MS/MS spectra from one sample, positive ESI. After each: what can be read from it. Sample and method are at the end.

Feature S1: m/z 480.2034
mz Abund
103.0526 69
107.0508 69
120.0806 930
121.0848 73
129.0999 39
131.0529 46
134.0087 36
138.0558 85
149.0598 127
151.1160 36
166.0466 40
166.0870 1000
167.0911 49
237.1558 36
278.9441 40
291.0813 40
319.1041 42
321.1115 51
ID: By mass alone: 166.0870 C9H12NO2+, 138.0558 C7H8NO2+, 120.0806 C8H10N+. No confident formula. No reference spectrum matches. It comes off at 62 s.

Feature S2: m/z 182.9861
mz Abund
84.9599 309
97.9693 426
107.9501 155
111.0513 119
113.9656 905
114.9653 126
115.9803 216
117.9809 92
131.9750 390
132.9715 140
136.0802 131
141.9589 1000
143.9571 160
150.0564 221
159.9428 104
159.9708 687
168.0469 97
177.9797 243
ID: Reads as inorganic or metal-containing ion. Confidence 0.65. It comes off at 64 s.

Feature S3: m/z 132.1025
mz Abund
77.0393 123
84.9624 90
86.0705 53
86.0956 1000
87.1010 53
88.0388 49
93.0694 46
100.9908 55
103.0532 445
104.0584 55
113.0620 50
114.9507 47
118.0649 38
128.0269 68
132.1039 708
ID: Precursor loses CH2O2 to 86.0956. No confident formula. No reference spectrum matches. It comes off at 64 s.

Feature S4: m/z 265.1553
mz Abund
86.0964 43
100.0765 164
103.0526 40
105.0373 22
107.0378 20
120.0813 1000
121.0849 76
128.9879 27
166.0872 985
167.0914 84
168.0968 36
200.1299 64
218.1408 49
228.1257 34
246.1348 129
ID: Tentatively 2-(5-aminopentanoylamino)-3-phenylpropanoic acid, NCCCCC(=O)NC(Cc1ccccc1)C(=O)O or a related isomer (C14H20N2O3, [M+H]+). Likely class: Carboxylic acids and derivatives. Confidence 0.51. It comes off at 65 s.
Candidates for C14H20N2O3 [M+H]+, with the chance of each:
  2-(5-aminopentanoylamino)-3-phenylpropanoic acid, NCCCCC(=O)NC(Cc1ccccc1)C(=O)O: 0.24
  2-(4-aminopentanoylamino)-3-phenylpropanoic acid, CC(N)CCC(=O)NC(Cc1ccccc1)C(=O)O: 0.11
  2-[(4-amino-2-methylbutanoyl)amino]-3-phenylpropanoic acid, CC(CCN)C(=O)NC(Cc1ccccc1)C(=O)O: 0.04
  other: 0.61
Assigned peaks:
  m/z 166.0872 C9H12NO2+
  m/z 120.0813 C8H10N+
  m/z 100.0765 C5H10NO+
  m/z 86.0964 C5H12N+

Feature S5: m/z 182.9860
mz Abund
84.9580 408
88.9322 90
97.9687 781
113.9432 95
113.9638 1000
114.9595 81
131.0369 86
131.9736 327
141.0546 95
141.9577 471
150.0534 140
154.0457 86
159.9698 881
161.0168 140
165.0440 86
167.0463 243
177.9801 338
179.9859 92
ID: Reads as inorganic or metal-containing ion. Confidence 0.80. It comes off at 65 s.

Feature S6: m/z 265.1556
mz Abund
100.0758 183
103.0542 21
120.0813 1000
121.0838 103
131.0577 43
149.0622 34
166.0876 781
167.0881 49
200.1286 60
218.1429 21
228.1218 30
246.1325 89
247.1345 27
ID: Ion C14H21N2O3+, likely [M+H]+ of C14H20N2O3; structure open. Likely class: Carboxylic acids and derivatives. This scan alone may not settle the call. Confidence 0.74. It comes off at 65 s.
Candidates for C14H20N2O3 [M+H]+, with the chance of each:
  2-(5-aminopentanoylamino)-3-phenylpropanoic acid, NCCCCC(=O)NC(Cc1ccccc1)C(=O)O: 0.26
  2-(4-aminopentanoylamino)-3-phenylpropanoic acid, CC(N)CCC(=O)NC(Cc1ccccc1)C(=O)O: 0.03
  other: 0.71
Assigned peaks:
  m/z 200.1286 C10H18NO3+
  m/z 166.0876 C9H12NO2+
  m/z 120.0813 C8H10N+
  m/z 100.0758 C5H10NO+

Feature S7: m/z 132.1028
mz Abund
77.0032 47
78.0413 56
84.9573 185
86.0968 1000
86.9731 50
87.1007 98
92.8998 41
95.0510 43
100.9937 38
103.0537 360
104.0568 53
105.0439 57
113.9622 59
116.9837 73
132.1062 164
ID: Tentatively Leucine, CC(C)CC(N)C(=O)O or a related isomer (C6H13NO2, [M+H]+). Likely class: Carboxylic acids and derivatives. This scan alone may not settle the call. Confidence 0.54. It comes off at 66 s.
Candidates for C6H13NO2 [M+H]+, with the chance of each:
  Leucine, CC(C)CC(N)C(=O)O: 0.54
  other: 0.46
Assigned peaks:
  m/z 86.0968 C5H12N+

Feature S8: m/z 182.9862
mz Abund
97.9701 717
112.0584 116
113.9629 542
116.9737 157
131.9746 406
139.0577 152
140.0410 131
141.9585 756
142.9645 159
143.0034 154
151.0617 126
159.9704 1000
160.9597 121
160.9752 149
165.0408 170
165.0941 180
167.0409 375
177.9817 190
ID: Reads as inorganic or metal-containing ion. This scan alone may not settle the call. Confidence 0.78. It comes off at 66 s.

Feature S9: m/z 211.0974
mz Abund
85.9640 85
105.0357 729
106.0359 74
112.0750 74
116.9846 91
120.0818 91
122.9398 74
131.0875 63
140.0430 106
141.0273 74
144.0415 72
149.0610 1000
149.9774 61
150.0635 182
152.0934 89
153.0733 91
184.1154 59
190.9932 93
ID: Ion formula C11H15O4+; adduct and structure open. This scan alone may not settle the call. It comes off at 68 s.

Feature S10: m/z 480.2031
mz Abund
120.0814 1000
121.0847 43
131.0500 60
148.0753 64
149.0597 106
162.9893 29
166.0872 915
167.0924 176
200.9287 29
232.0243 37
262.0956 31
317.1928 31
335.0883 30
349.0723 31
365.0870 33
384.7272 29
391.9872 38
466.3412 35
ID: By mass alone: 166.0872 C9H12NO2+, 120.0814 C8H10N+. No confident formula. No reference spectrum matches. It comes off at 68 s.

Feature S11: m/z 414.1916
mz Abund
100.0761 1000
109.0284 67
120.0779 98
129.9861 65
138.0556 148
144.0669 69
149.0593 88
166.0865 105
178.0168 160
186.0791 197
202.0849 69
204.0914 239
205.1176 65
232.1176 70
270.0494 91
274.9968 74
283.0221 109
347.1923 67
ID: By mass alone: 138.0556 C7H8NO2+, 100.0761 C5H10NO+. No confident formula. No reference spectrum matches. It comes off at 68 s.

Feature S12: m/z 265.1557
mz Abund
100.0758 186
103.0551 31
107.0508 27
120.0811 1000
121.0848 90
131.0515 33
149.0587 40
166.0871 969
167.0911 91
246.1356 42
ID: Tentatively 2-(5-aminopentanoylamino)-3-phenylpropanoic acid, NCCCCC(=O)NC(Cc1ccccc1)C(=O)O or a related isomer (C14H20N2O3, [M+H]+). Likely class: Carboxylic acids and derivatives. Confidence 0.52. It comes off at 69 s.
Candidates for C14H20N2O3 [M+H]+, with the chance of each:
  2-(5-aminopentanoylamino)-3-phenylpropanoic acid, NCCCCC(=O)NC(Cc1ccccc1)C(=O)O: 0.24
  2-(4-aminopentanoylamino)-3-phenylpropanoic acid, CC(N)CCC(=O)NC(Cc1ccccc1)C(=O)O: 0.11
  2-[(4-amino-2-methylbutanoyl)amino]-3-phenylpropanoic acid, CC(CCN)C(=O)NC(Cc1ccccc1)C(=O)O: 0.04
  other: 0.61
Assigned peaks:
  m/z 166.0871 C9H12NO2+
  m/z 120.0811 C8H10N+
  m/z 100.0758 C5H10NO+

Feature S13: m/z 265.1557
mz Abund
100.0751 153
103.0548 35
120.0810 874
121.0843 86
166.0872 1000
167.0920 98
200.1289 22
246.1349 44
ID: Tentatively 2-(5-aminopentanoylamino)-3-phenylpropanoic acid, NCCCCC(=O)NC(Cc1ccccc1)C(=O)O or a related isomer (C14H20N2O3, [M+H]+). Likely class: Carboxylic acids and derivatives. Confidence 0.52. It comes off at 70 s.
Candidates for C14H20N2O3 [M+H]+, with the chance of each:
  2-(5-aminopentanoylamino)-3-phenylpropanoic acid, NCCCCC(=O)NC(Cc1ccccc1)C(=O)O: 0.24
  2-(4-aminopentanoylamino)-3-phenylpropanoic acid, CC(N)CCC(=O)NC(Cc1ccccc1)C(=O)O: 0.11
  2-[(4-amino-2-methylbutanoyl)amino]-3-phenylpropanoic acid, CC(CCN)C(=O)NC(Cc1ccccc1)C(=O)O: 0.04
  other: 0.61
Assigned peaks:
  m/z 166.0872 C9H12NO2+
  m/z 120.0810 C8H10N+
  m/z 100.0751 C5H10NO+

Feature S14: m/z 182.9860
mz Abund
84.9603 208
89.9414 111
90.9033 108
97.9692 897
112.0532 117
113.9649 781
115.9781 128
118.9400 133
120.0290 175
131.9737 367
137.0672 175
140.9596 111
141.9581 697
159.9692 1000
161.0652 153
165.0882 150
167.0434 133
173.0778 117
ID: Reads as inorganic or metal-containing ion. Confidence 0.65. It comes off at 70 s.

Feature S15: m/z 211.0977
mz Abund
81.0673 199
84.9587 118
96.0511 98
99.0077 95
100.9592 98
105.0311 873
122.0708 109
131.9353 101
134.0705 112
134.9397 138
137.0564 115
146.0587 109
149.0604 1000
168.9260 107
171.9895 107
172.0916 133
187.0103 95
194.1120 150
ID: Ion C11H15O4+, likely [M+H]+ of C11H14O4; structure open. Much of the strong signal is not assigned to this ion. It comes off at 71 s.

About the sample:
Organism or sample type: Homo sapiens
Instrument: maXis
Preparation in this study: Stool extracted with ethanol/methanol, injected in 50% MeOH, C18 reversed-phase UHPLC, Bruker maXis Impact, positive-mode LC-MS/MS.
Clinical group: rotavirus vaccine responder
Recent antibiotic use: <1 week
Material: stool
Extract: ethanol extraction
Project: CMI - UVA Fecal Metabolomics 10.11.2018
